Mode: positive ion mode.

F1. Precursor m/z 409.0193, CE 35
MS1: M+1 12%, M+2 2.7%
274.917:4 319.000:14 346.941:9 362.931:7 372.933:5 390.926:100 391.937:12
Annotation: Reads as inorganic or metal-containing ion. A better scan would help confirm this. Eluted at 547 s.

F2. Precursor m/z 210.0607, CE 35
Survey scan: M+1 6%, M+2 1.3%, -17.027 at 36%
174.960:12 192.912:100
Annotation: Reads as inorganic or metal-containing ion. A better scan would help confirm this. Eluted at 548 s.

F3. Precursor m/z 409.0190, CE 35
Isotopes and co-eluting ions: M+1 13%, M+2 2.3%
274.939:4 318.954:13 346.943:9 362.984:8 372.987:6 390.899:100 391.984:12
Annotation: Reads as inorganic or metal-containing ion. Eluted at 548 s.

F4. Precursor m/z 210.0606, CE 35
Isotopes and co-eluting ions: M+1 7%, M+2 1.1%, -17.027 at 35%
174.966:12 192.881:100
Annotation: Reads as inorganic or metal-containing ion. A better scan would help confirm this. Eluted at 550 s.

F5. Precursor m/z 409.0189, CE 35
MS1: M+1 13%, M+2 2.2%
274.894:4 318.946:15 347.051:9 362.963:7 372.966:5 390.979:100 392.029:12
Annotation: Reads as inorganic or metal-containing ion. A better scan would help confirm this. Eluted at 550 s.

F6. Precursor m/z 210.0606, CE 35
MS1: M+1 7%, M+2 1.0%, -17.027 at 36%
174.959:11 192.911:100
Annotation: Reads as inorganic or metal-containing ion. A better scan would help confirm this. Eluted at 552 s.

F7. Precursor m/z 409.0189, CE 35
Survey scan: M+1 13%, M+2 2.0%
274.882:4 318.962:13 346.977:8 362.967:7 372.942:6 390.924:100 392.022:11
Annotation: Reads as inorganic or metal-containing ion. A better scan would help confirm this. Eluted at 552 s.

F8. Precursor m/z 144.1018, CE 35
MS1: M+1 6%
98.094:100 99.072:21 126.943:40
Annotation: The ion is C7H14NO2+. Eluted at 553 s.

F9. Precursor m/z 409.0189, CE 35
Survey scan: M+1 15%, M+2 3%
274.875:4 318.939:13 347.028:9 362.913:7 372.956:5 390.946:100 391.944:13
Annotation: Reads as inorganic or metal-containing ion. A better scan would help confirm this. Eluted at 554 s.

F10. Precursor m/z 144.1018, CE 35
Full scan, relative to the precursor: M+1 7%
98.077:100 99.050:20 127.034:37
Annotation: Ion formula probably C7H14NO2+. Some main peaks are unassigned, so the spectrum may be mixed. Eluted at 554 s.

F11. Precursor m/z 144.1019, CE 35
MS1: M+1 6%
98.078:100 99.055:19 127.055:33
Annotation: Ion formula probably C7H14NO2+. Some main peaks are unassigned, so the spectrum may be mixed. Eluted at 555 s.

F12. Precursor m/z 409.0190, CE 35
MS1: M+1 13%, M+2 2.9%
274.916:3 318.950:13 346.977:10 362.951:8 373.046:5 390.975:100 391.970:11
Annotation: Reads as inorganic or metal-containing ion. Eluted at 556 s.

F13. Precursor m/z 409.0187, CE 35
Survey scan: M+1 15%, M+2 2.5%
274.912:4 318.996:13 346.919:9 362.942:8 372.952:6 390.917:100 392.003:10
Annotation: Reads as inorganic or metal-containing ion. A better scan would help confirm this. Eluted at 557 s.

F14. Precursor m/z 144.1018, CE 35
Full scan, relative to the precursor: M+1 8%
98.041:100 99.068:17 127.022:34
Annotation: Ion formula probably C7H14NO2+. Some main peaks are unassigned, so the spectrum may be mixed. Eluted at 559 s.

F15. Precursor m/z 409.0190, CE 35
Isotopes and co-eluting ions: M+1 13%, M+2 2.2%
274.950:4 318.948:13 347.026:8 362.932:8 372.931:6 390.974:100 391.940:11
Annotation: Reads as inorganic or metal-containing ion. A better scan would help confirm this. Eluted at 559 s.

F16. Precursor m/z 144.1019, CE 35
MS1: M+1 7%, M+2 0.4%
98.060:100[C5H8NO+ loss of C2H6O] 99.123:15 102.039:3 126.982:29
Annotation: Ion formula probably C7H14NO2+. Eluted at 561 s.

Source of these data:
Listed for the study as a whole: Jatropha curcas, blank sample
Acquired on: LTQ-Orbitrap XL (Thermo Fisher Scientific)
Run details: isolate: KDRI2022_SE15_JC0001; dev stage: stage 1 (female flower-buds); tissue: fruit; organism: Jatropha curcas
Project: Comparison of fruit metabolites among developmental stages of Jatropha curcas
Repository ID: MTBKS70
